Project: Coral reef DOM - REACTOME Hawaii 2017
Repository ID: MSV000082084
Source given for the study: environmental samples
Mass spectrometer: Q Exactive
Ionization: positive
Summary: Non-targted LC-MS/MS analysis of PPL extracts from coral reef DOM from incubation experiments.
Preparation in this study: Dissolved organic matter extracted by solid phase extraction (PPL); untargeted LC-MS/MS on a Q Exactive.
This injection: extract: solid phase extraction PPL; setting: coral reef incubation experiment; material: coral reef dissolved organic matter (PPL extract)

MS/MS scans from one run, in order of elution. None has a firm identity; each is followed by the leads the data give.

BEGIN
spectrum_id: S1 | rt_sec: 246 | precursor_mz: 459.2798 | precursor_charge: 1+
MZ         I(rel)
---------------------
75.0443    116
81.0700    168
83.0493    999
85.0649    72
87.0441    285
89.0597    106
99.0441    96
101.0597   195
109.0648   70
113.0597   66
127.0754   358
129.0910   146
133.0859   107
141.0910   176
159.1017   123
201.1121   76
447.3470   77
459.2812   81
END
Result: By mass alone: 89.0597 C4H9O2+, 87.0441 C4H7O2+, 81.0700 C6H9+, 75.0443 C3H7O2+.

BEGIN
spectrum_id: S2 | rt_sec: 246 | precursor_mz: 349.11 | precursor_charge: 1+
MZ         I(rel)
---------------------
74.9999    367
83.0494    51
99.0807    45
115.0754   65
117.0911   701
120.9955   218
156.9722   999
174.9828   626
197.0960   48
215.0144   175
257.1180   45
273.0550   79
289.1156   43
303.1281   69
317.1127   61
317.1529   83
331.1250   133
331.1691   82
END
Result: Probably not a sample metabolite as such: calcium adduct ion, CaC14H26O5Cl+. Estimated probability 0.51.

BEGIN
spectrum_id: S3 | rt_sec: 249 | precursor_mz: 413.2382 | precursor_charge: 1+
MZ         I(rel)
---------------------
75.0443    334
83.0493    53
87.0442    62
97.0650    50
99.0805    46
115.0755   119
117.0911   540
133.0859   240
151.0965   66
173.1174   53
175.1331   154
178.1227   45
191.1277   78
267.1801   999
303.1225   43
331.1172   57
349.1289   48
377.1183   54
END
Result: By mass alone: 87.0442 C4H7O2+, 75.0443 C3H7O2+.

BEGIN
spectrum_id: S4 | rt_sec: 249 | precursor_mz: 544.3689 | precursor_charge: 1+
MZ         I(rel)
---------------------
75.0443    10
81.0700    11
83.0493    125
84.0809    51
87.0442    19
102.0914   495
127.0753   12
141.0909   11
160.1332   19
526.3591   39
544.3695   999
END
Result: By mass alone: 84.0809 C5H10N+.

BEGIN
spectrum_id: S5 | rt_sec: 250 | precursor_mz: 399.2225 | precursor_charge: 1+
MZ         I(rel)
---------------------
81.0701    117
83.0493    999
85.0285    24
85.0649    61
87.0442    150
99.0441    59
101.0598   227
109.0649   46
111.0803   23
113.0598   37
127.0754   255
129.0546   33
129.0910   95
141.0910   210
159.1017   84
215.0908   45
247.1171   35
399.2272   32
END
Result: By mass alone: 87.0442 C4H7O2+, 81.0701 C6H9+.

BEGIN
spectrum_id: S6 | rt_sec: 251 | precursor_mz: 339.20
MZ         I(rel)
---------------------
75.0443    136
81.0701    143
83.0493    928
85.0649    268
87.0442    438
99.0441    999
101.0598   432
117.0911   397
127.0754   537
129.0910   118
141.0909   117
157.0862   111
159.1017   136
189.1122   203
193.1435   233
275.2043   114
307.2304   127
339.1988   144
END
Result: By mass alone: 157.0862 C8H13O3+, 87.0442 C4H7O2+, 81.0701 C6H9+, 75.0443 C3H7O2+.

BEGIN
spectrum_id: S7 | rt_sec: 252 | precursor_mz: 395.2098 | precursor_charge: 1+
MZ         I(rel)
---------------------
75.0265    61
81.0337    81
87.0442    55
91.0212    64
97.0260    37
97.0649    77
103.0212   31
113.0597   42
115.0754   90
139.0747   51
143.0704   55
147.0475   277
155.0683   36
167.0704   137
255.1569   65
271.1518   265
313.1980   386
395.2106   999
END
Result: By mass alone: 87.0442 C4H7O2+.

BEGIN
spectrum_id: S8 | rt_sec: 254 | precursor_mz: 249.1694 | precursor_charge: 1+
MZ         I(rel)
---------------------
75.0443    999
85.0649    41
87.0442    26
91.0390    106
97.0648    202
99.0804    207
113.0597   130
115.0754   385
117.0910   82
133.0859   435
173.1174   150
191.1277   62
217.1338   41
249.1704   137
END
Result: By mass alone: 91.0390 C3H7O3+, 75.0443 C3H7O2+.

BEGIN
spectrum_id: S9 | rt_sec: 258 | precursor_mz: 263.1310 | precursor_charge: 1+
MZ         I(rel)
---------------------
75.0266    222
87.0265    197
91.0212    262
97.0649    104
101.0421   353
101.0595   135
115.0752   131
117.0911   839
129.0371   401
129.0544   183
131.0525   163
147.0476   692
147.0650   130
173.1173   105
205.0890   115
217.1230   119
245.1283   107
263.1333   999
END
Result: Unassigned.

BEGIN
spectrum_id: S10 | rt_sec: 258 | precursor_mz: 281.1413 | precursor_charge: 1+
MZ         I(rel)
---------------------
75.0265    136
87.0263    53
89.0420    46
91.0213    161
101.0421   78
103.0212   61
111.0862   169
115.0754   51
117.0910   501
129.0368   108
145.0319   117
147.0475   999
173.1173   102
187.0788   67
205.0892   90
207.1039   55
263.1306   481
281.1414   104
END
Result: Not annotated.

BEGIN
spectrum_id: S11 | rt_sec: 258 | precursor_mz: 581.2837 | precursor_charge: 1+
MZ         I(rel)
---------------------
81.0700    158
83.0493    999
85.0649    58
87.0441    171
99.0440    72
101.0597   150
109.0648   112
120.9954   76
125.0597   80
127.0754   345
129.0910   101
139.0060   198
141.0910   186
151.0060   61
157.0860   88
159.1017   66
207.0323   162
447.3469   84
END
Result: By mass alone: 87.0441 C4H7O2+, 81.0700 C6H9+.

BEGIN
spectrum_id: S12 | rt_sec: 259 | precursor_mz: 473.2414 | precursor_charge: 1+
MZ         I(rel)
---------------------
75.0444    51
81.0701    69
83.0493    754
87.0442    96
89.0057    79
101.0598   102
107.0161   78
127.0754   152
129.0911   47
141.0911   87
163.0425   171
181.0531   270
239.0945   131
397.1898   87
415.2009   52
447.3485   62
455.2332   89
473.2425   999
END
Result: By mass alone: 87.0442 C4H7O2+, 81.0701 C6H9+, 75.0444 C3H7O2+.

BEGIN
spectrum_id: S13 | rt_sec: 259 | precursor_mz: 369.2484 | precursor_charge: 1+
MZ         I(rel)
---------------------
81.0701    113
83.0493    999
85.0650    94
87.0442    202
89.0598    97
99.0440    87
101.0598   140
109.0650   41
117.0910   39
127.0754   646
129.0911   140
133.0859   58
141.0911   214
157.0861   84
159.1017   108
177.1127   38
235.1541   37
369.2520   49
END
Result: By mass alone: 89.0598 C4H9O2+, 87.0442 C4H7O2+, 81.0701 C6H9+.

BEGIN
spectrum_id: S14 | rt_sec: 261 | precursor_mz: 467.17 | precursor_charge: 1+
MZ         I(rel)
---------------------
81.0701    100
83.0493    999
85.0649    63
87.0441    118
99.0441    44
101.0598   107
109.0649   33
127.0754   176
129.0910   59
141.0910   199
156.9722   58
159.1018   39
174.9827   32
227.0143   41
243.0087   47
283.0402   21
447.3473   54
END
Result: By mass alone: 87.0441 C4H7O2+, 81.0701 C6H9+.

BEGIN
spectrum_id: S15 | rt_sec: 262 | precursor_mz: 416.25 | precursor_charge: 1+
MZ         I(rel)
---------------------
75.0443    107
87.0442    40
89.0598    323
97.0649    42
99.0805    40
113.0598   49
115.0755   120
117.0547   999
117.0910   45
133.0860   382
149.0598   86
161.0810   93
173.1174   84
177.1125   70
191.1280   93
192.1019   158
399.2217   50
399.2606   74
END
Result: By mass alone: 117.0547 C5H9O3+, 89.0598 C4H9O2+, 75.0443 C3H7O2+. Possible markers: 89.0598 (polyethylene glycol unit).

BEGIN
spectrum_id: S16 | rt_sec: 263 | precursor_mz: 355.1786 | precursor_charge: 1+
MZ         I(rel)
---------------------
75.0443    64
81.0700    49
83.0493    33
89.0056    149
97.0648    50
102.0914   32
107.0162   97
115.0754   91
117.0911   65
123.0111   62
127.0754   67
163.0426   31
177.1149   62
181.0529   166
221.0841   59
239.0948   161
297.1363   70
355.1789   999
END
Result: By mass alone: 81.0700 C6H9+, 75.0443 C3H7O2+.

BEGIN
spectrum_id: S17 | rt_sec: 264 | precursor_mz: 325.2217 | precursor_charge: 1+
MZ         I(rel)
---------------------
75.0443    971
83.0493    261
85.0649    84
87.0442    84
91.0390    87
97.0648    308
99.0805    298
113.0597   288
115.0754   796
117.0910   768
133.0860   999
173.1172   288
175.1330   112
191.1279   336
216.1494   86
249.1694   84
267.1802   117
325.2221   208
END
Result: By mass alone: 91.0390 C3H7O3+, 87.0442 C4H7O2+, 75.0443 C3H7O2+.

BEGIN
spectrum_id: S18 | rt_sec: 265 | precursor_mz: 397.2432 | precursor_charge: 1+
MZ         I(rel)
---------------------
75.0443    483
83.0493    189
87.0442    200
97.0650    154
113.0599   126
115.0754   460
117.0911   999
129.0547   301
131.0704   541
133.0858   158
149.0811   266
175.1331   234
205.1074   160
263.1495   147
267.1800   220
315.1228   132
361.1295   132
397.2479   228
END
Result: By mass alone: 113.0599 C6H9O2+, 97.0650 C6H9O+, 87.0442 C4H7O2+, 75.0443 C3H7O2+.

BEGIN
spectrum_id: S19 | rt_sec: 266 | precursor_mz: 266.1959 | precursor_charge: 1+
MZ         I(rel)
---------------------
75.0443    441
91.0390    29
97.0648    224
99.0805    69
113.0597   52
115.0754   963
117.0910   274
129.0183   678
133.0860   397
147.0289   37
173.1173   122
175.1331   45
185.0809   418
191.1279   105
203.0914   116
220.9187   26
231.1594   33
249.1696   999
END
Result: By mass alone: 75.0443 C3H7O2+.

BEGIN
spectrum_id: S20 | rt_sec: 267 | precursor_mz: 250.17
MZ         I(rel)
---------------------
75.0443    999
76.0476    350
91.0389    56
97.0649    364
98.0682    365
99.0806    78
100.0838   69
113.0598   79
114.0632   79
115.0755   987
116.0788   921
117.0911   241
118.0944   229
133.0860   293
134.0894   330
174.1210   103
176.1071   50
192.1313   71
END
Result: Unassigned.

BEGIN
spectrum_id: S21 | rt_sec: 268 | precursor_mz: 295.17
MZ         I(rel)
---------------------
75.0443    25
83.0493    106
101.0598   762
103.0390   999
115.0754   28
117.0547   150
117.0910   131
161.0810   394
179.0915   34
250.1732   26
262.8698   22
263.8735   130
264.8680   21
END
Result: By mass alone: 117.0547 C5H9O3+, 103.0390 C4H7O3+.

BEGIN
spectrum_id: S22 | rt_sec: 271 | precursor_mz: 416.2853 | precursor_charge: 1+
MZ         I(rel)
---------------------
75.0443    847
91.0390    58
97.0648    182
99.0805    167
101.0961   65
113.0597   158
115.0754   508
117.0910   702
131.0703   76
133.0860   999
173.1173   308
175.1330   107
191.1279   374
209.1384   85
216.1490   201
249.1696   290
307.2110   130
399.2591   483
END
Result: By mass alone: 91.0390 C3H7O3+, 75.0443 C3H7O2+.

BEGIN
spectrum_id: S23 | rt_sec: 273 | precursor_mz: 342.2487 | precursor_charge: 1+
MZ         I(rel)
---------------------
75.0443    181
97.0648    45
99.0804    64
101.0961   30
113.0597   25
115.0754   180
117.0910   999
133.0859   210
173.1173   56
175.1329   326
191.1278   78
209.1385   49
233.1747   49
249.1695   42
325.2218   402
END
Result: By mass alone: 75.0443 C3H7O2+.

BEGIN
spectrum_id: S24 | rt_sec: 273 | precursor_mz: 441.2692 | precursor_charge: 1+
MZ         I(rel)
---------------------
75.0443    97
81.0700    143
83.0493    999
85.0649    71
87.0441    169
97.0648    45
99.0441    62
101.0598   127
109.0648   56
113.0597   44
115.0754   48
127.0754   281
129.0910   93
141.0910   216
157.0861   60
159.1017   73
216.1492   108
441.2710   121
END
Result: By mass alone: 87.0441 C4H7O2+, 81.0700 C6H9+, 75.0443 C3H7O2+.

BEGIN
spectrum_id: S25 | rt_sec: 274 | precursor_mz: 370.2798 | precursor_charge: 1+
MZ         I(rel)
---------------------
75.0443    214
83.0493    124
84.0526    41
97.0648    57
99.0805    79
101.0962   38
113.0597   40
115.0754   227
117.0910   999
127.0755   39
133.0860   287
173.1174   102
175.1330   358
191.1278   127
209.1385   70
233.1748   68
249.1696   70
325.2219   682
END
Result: By mass alone: 75.0443 C3H7O2+.
